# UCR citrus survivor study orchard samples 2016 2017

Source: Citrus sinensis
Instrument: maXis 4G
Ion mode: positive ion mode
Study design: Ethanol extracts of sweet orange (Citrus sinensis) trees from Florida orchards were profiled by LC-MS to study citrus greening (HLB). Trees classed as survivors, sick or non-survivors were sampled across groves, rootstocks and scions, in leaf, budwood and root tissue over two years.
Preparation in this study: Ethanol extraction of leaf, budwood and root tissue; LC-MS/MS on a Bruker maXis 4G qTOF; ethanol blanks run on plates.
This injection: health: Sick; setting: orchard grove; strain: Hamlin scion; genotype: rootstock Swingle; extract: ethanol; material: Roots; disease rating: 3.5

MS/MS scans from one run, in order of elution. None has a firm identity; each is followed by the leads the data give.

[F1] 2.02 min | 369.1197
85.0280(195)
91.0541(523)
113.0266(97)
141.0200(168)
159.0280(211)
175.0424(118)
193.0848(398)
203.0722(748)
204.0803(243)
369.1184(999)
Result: Tentative composition C17H21O9+. This scan alone may not settle the call.
Assigned peaks: 85.0280: C4H5O2+; 91.0541: C7H7+; 141.0200: C6H5O4+; 203.0722: C12H11O3+; 369.1184: C17H21O9+ (precursor)

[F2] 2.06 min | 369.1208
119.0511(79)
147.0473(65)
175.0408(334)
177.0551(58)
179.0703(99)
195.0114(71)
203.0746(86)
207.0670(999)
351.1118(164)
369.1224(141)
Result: Tentative composition C17H21O9+.
Assigned peaks: 119.0511: C8H7O+; 175.0408: C10H7O3+; 177.0551: C10H9O3+; 179.0703: C10H11O3+; 207.0670: C11H11O4+; 351.1118: C17H19O8+; 369.1224: C17H21O9+ (precursor)

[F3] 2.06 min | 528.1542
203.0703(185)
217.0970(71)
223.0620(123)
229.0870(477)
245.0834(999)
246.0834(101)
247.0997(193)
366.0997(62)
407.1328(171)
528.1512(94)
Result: Ion C23H30NO11S+, likely [M+H]+ of C23H29NO11S; structure open.
Chance of each structure for C23H29NO11S [M+H]+: CC1(C)Oc2ccc3ccc(=O)oc3c2C(SCC(N)C(=O)O)C1OC1OC(CO)C(O)C(O)C1O (in silico) 0.20; something else 0.80
Assigned peaks: 203.0703: C12H11O3+; 223.0620: C11H11O5+; 229.0870: C14H13O3+; 246.0834: C6H16NO9+; 407.1328: C20H23O9+; 528.1512: C23H30NO11S+ (precursor)

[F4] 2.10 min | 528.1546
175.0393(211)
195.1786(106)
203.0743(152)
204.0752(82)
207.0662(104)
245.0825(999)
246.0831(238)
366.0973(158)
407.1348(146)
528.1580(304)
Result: Ion C23H30NO11S+, likely [M+H]+ of C23H29NO11S; structure open. This scan alone may not settle the call.
Chance of each structure for C23H29NO11S [M+H]+: CC1(C)Oc2ccc3ccc(=O)oc3c2C(SCC(N)C(=O)O)C1OC1OC(CO)C(O)C(O)C1O (in silico) 0.14; something else 0.86
Assigned peaks: 175.0393: C10H7O3+; 203.0743: C9H15O3S+; 207.0662: C11H11O4+; 245.0825: C14H13O4+; 366.0973: C20H16NO6+; 407.1348: C20H23O9+; 528.1580: C23H30NO11S+ (precursor)

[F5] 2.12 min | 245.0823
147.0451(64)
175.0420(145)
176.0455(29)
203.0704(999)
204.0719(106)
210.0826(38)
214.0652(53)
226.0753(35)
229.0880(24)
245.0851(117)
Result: Tentative composition C14H13O4+. This scan alone may not settle the call.
Chance of each structure: Khellactone, CC1(C)Oc2ccc3ccc(=O)oc3c2C(O)C1O as [M+H-H2O]+ 0.20; Suberenone, COc1cc2oc(=O)ccc2cc1C=CC(C)=O as [M+H]+ 0.08; (2-oxo-8-prop-2-enylchromen-7-yl) acetate, C=CCc1c(OC(C)=O)ccc2ccc(=O)oc12 as [M+H]+ 0.06; something else 0.66
Assigned peaks: 147.0451: C9H7O2+; 203.0704: C12H11O3+

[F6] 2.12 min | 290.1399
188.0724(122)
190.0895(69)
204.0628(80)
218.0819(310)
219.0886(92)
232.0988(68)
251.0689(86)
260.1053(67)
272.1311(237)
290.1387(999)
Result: Tentative composition C16H20NO4+.

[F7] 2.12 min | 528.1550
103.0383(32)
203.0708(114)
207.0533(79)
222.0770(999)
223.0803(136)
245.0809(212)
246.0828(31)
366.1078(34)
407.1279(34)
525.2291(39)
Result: Ion C23H30NO11S+, likely [M+H]+ of C23H29NO11S; structure open. This scan alone may not settle the call.
Chance of each structure for C23H29NO11S [M+H]+: CC1(C)Oc2ccc3ccc(=O)oc3c2C(SCC(N)C(=O)O)C1OC1OC(CO)C(O)C(O)C1O (in silico) 0.14; something else 0.86
Assigned peaks: 203.0708: C12H11O3+; 222.0770: C11H12NO4+; 245.0809: C14H13O4+

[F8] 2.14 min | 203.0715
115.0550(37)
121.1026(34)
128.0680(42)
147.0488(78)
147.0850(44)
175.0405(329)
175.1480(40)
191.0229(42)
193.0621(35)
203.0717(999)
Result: Ion C12H11O3+, likely [M+H]+ of C12H10O3; structure open. This scan alone may not settle the call.
Chance of each structure for C12H10O3 [M+H]+: 7-hydroxy-8-prop-2-enylchromen-2-one, C=CCc1c(O)ccc2ccc(=O)oc12 0.28; 8-methyl-8,9-dihydrofuro[2,3-h]chromen-2-one, CC1Cc2c(ccc3ccc(=O)oc23)O1 0.05; 6-hydroxy-5-prop-2-enylchromen-4-one, C=CCc1c(O)ccc2occc(=O)c12 0.04; 6-hydroxy-5-prop-2-enylchromen-2-one, C=CCc1c(O)ccc2oc(=O)ccc12 0.04; 7-allyloxycoumarin, C=CCOc1ccc2ccc(=O)oc2c1 0.04; something else 0.55
Assigned peaks: 115.0550: C9H7+; 175.0405: C10H7O3+; 203.0717: C12H11O3+ (precursor)

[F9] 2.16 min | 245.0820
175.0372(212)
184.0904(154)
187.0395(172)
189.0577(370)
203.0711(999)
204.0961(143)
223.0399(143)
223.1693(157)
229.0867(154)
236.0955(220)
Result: Tentative composition C14H13O4+. Much of the strong signal is not assigned to this ion.

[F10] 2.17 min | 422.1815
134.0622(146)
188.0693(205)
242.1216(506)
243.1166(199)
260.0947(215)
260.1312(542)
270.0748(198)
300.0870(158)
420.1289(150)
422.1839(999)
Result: Ion C21H28NO8+, likely [M+H]+ of C21H27NO8; structure open. Likely class: Quinolines and derivatives.
Assigned peaks: 243.1166: C19H15+; 260.0947: C14H14NO4+; 260.1312: C15H18NO3+; 422.1839: C21H28NO8+ (precursor)

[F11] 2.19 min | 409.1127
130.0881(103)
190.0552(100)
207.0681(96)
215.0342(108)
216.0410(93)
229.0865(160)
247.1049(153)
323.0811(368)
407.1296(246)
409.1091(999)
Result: Tentative composition C17H22NaO10+. This scan alone may not settle the call.

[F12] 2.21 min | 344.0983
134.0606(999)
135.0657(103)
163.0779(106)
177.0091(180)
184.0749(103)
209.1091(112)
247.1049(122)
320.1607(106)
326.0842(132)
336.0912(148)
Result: Formula: undetermined. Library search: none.

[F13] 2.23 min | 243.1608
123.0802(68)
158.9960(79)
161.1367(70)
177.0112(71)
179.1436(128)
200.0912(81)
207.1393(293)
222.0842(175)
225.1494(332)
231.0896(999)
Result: Tentative composition C13H23O4+. This ion alone may not settle the call. Much of the strong signal is not assigned to this ion.

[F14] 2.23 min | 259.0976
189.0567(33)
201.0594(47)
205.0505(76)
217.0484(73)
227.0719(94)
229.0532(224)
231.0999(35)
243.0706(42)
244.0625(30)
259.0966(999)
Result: Composition C15H15O4+; not identified further.

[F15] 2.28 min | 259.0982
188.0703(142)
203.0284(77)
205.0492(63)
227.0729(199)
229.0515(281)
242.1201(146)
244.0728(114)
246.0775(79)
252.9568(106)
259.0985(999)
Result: Tentative composition C15H15O4+.

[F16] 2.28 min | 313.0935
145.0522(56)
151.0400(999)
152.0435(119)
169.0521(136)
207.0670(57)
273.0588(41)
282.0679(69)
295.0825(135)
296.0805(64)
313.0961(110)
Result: Tentative composition C14H17O8+. This scan alone may not settle the call.
Assigned peaks: 151.0400: C8H7O3+; 207.0670: C11H11O4+; 295.0825: C14H15O7+; 313.0961: C14H17O8+ (precursor)

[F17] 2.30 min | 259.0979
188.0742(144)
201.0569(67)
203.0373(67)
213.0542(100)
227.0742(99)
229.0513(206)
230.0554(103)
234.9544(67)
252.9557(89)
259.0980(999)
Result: Composition C15H15O4+; not identified further. This scan alone may not settle the call.

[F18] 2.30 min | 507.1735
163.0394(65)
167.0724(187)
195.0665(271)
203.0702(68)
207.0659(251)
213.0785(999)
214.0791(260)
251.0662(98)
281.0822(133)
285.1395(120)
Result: Tentative composition C21H31O14+. This scan alone may not settle the call.
Assigned peaks: 163.0394: C9H7O3+; 167.0724: C9H11O3+; 195.0665: C10H11O4+; 203.0702: C12H11O3+; 207.0659: C11H11O4+; 213.0785: C10H13O5+

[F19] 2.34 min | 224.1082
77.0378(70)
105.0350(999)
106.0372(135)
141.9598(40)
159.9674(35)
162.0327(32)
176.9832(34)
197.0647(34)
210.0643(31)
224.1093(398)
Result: Composition C15H14NO+; not identified further. This scan alone may not settle the call.
Assigned peaks: 77.0378: C6H5+; 105.0350: C7H5O+; 224.1093: C15H14NO+ (precursor)

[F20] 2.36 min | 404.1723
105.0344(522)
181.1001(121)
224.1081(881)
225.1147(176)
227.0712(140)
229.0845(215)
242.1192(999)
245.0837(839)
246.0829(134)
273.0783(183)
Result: Ion C21H26NO7+, likely [M+H]+ of C21H25NO7; structure open. This scan alone may not settle the call.
Chance of each structure for C21H25NO7 [M+H]+: O=C(NCC(OC1OC(CO)C(O)C(O)C1O)c1ccccc1)c1ccccc1 0.44; something else 0.56
Assigned peaks: 105.0344: C7H5O+; 224.1081: C15H14NO+; 225.1147: C12H17O4+; 227.0712: C14H11O3+; 242.1192: C15H16NO2+; 245.0837: C14H13O4+; 273.0783: C15H13O5+

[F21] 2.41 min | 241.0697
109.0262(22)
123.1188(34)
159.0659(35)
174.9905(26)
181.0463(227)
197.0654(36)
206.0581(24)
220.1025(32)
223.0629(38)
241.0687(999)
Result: Composition C9H14NaO6+; not identified further. This scan alone may not settle the call.

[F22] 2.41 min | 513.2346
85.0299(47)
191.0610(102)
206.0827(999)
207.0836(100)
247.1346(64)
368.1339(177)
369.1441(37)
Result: Composition C25H37O11+; not identified further. This scan alone may not settle the call. Much of the strong signal is not assigned to this ion.

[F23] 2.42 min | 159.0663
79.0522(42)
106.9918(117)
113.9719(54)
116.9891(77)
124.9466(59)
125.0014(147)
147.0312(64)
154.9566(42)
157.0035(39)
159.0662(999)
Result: Tentative composition C7H11O4+. This scan alone may not settle the call.

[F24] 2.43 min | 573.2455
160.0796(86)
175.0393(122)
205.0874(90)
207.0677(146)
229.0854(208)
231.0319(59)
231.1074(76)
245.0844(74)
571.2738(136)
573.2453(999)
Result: Tentative composition C29H37N2O10+. This scan alone may not settle the call.
Assigned peaks: 175.0393: C10H7O3+; 205.0874: C12H13O3+; 207.0677: C11H11O4+; 229.0854: C14H13O3+; 573.2453: C29H37N2O10+ (precursor)

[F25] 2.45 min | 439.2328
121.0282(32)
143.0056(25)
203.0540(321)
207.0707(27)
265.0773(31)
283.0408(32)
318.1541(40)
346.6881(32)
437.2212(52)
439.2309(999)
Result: Tentative composition C21H36NaO8+. This scan alone may not settle the call.
Assigned peaks: 121.0282: C7H5O2+; 203.0540: C6H12NaO6+; 439.2309: C21H36NaO8+ (precursor)

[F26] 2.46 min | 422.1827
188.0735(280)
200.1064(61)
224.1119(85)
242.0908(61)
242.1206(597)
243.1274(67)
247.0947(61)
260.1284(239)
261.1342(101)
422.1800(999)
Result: Ion C21H28NO8+, likely [M+H]+ of C21H27NO8; structure open. Likely class: Quinolines and derivatives. This scan alone may not settle the call.
Assigned peaks: 200.1064: C13H14NO+; 242.1206: C15H16NO2+; 260.1284: C15H18NO3+; 422.1800: C21H28NO8+ (precursor)

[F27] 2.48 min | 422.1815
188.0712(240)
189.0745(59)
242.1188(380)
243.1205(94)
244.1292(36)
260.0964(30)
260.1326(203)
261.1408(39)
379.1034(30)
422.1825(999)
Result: Ion C21H28NO8+, likely [M+H]+ of C21H27NO8; structure open. This scan alone may not settle the call.
Assigned peaks: 188.0712: C11H10NO2+; 242.1188: C15H16NO2+; 422.1825: C21H28NO8+ (precursor)

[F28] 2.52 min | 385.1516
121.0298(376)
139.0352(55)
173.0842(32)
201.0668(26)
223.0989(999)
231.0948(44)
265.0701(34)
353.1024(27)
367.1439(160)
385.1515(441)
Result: Ion C18H25O9+, likely [M+H]+ of C18H24O9; structure open. This scan alone may not settle the call.
Assigned peaks: 121.0298: C7H5O2+; 223.0989: C12H15O4+; 367.1439: C18H23O8+; 385.1515: C18H25O9+ (precursor)

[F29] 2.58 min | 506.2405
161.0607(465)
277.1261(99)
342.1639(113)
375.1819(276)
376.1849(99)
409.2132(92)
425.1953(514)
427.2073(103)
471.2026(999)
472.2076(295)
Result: Tentative composition C26H36NO9+. This scan alone may not settle the call.
Assigned peaks: 161.0607: C10H9O2+; 277.1261: C19H17O2+; 375.1819: C21H27O6+; 425.1953: C25H29O6+; 471.2026: C26H31O8+

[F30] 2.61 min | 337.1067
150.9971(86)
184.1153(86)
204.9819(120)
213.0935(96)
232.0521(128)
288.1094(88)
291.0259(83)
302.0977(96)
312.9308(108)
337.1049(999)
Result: Tentative composition C18H18NaO5+. This ion alone may not settle the call.
